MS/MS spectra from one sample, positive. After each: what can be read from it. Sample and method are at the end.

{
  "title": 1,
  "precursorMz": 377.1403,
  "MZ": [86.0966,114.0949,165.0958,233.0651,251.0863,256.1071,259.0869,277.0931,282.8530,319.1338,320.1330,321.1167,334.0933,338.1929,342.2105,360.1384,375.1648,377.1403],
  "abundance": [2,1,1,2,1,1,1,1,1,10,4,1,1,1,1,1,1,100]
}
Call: Low-mass fragments fit 86.0966 C5H12N+. Elutes at 149 s.

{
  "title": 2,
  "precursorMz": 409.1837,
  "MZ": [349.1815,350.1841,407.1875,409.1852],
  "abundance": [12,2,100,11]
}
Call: Best ion formula, uncertain: C16H34KO9+. Another ion of the same compound would help confirm this. Some main peaks are unassigned, so the spectrum may be mixed. Elutes at 156 s.

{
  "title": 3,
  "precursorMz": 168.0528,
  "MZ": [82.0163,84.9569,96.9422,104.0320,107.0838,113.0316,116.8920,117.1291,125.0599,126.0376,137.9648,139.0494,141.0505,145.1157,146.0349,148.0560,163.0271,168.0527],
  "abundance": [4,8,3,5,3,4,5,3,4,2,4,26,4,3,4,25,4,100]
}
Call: Low-mass fragments fit 139.0494 C6H7N2O2+. Elutes at 138 s.

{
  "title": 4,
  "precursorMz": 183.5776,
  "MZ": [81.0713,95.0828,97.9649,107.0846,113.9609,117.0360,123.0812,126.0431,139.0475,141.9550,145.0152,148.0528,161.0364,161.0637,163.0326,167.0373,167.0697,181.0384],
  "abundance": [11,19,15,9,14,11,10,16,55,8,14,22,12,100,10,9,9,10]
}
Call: Not annotated. Elutes at 147 s.

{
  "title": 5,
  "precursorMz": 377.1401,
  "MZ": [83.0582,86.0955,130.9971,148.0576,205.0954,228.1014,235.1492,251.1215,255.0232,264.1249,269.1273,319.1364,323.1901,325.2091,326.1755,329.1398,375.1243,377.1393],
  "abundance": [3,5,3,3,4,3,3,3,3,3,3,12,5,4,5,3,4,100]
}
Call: Low-mass fragments fit 86.0955 C5H12N+. Elutes at 151 s.

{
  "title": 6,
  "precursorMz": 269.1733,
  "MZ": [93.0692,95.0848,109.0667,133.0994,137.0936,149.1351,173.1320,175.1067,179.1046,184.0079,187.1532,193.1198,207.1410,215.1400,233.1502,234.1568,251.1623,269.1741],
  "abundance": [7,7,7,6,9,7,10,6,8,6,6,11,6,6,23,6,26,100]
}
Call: Ion formula C15H25O4+; adduct and structure open. A better scan would help confirm this. Elutes at 153 s.

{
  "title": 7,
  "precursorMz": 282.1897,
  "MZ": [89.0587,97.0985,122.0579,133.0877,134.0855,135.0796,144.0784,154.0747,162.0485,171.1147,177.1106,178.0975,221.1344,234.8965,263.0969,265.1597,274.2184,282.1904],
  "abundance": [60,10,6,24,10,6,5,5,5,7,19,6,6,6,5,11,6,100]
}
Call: Ion formula C12H28NO6+; adduct and structure open. A better scan would help confirm this. Elutes at 152 s.
Possible structures for C12H24O6 [M+NH4]+ (probability): 18-Crown-6, C1COCCOCCOCCOCCOCCO1, p=0.30; not listed, p=0.70
Peak formulas, by exact mass: 89.0587 C4H9O2+; 135.0796 C9H11O+; 282.1904 C12H28NO6+ (precursor)

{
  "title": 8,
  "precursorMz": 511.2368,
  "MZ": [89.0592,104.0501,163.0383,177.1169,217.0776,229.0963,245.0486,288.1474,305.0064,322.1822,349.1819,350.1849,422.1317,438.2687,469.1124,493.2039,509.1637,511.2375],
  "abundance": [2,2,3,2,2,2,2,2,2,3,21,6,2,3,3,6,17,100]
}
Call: Best ion formula, uncertain: C20H40NaO13+. Another ion of the same compound would help confirm this. Elutes at 141 s.

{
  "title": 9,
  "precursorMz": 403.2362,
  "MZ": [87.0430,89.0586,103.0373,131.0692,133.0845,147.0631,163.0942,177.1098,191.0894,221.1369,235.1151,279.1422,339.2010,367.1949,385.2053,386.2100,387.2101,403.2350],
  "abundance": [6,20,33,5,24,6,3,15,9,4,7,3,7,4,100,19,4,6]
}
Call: Likely magnesium adduct ion: MgC14H36N4O6Na+. Elutes at 157 s.

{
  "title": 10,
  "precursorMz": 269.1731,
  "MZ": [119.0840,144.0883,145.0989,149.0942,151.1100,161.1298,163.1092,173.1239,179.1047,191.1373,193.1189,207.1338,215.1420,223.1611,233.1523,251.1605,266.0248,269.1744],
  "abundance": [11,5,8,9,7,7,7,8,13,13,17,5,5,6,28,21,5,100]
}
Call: Ion formula C15H25O4+; adduct and structure open. A better scan would help confirm this. Elutes at 152 s.

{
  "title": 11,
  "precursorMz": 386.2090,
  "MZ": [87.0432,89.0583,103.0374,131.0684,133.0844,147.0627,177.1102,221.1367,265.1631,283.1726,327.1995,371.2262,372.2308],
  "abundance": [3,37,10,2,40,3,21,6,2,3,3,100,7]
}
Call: Likely magnesium adduct ion: MgC13H34N2O9+. A better scan would help confirm this. Elutes at 156 s.

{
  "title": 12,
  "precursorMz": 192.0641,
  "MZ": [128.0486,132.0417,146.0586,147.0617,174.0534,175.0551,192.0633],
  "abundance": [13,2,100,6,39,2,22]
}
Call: Losses from the precursor: H2O to 174.0534, CH2O2 to 146.0586, CH2O2 + H2O to 128.0486. Low-mass fragments fit 128.0486 C9H6N+. Elutes at 152 s.

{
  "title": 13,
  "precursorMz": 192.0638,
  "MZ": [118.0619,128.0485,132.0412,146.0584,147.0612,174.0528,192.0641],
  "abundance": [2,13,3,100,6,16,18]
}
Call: Losses from the precursor: H2O to 174.0528, CH2O2 to 146.0584, CH2O2 + H2O to 128.0485. Low-mass fragments fit 128.0485 C9H6N+. Elutes at 154 s.

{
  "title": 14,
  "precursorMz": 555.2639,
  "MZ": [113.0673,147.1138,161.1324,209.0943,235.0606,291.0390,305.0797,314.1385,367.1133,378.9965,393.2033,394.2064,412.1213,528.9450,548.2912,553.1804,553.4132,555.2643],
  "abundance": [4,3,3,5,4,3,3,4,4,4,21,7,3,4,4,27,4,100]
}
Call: Low-mass fragments fit 161.1324 C12H17+. Elutes at 150 s.

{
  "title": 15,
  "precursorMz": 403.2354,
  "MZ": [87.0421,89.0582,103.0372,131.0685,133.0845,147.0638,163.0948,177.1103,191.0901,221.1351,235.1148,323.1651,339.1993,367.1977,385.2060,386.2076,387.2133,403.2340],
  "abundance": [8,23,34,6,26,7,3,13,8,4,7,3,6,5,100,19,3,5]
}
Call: Likely magnesium adduct ion: MgC14H36N4O6Na+. Elutes at 155 s.

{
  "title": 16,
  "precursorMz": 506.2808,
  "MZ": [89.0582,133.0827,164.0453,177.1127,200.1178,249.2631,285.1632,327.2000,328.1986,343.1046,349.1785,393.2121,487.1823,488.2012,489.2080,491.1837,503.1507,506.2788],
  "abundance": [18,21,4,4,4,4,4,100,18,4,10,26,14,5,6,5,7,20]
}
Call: Ion C20H44NO13+, likely [M+NH4]+ of C20H40O13; structure open. A better scan would help confirm this. Elutes at 142 s.
Possible structures for C20H40O13 [M+NH4]+ (probability): OCCOCCOCCOCCOCCOCCOCCOC1OC(CO)C(O)C(O)C1O (in silico), p=0.14; not listed, p=0.86
Peak formulas, by exact mass: 327.2000 C14H31O8+; 393.2121 C18H33O9+; 506.2788 C20H44NO13+ (precursor)

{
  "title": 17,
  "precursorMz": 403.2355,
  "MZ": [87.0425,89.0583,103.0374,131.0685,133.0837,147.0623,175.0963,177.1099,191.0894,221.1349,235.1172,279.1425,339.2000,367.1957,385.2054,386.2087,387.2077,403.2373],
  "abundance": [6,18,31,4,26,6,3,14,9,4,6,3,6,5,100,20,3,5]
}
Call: Likely magnesium adduct ion: MgC14H36N4O6Na+. Elutes at 156 s.

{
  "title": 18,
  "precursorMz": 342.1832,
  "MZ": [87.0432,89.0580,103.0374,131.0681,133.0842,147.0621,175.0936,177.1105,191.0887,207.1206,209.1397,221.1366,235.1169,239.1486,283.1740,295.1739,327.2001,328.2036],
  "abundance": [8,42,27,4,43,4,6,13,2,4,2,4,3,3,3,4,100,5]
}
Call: Likely magnesium adduct ion: MgC18H28N3S+. Elutes at 149 s.

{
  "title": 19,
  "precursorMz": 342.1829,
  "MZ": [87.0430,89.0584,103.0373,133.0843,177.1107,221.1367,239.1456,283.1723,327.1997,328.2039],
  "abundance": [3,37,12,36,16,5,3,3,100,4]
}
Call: Likely magnesium adduct ion: MgC18H28N3S+. Elutes at 148 s.

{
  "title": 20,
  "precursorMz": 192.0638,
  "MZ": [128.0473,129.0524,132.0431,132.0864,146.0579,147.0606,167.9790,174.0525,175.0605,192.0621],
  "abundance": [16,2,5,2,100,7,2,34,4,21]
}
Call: Tentative formulas, best first: C8H11NNaO3+ (68% of fragment height). Losses from the precursor: H2O to 174.0525, CH2O2 to 146.0579, CH2O2 + H2O to 128.0473. Elutes at 152 s.

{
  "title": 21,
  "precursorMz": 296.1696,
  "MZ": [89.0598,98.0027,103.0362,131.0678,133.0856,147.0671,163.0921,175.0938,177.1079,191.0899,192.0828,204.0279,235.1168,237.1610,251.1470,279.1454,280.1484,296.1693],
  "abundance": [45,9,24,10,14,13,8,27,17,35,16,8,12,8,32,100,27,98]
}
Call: Best ion formula, uncertain: C12H26NO7+. A better scan would help confirm this. Elutes at 153 s.

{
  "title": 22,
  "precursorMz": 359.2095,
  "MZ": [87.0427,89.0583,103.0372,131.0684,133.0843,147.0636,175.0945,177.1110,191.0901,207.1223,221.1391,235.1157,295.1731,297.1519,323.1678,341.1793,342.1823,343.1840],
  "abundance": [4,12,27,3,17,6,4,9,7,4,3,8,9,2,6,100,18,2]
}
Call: Likely magnesium adduct ion: MgC17H35O4S+. Elutes at 148 s.

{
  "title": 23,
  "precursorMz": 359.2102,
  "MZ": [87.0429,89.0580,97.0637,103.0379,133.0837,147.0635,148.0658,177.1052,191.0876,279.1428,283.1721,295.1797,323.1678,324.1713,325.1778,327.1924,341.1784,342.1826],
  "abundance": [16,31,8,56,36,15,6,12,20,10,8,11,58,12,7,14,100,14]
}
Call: Likely magnesium adduct ion: MgC17H35O4S+. A better scan would help confirm this. Elutes at 146 s.

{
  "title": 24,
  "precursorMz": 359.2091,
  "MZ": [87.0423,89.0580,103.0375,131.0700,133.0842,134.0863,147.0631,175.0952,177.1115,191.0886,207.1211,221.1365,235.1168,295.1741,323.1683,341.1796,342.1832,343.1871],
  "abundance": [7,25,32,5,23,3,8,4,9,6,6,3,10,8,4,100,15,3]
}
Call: Likely magnesium adduct ion: MgC17H35O4S+. Elutes at 147 s.

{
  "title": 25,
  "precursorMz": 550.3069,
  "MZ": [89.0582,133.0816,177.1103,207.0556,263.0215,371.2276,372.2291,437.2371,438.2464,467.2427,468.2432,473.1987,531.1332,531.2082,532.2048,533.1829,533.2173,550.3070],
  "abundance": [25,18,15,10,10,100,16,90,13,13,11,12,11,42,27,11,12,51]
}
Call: Ion C22H48NO14+, likely [M+NH4]+ of C22H44O14; structure open. A better scan would help confirm this. Elutes at 150 s.
Possible structures for C22H44O14 [M+NH4]+ (probability): OCCOCCOCCOCCOCCOCCOCCOCCOC1OC(CO)C(O)C(O)C1O (in silico), p=0.14; not listed, p=0.86
Peak formulas, by exact mass: 371.2276 C16H35O9+; 437.2371 C20H37O10+; 468.2432 C20H38NO11+; 550.3070 C22H48NO14+ (precursor)

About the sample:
Organism: Homo sapiens
MS platform: maXis impact HD
Method: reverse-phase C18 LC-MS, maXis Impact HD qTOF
Material: stool (fecal swab)
Extract: 90% ethanol-water
Project: American Gut Phase 1 - Metabolomics
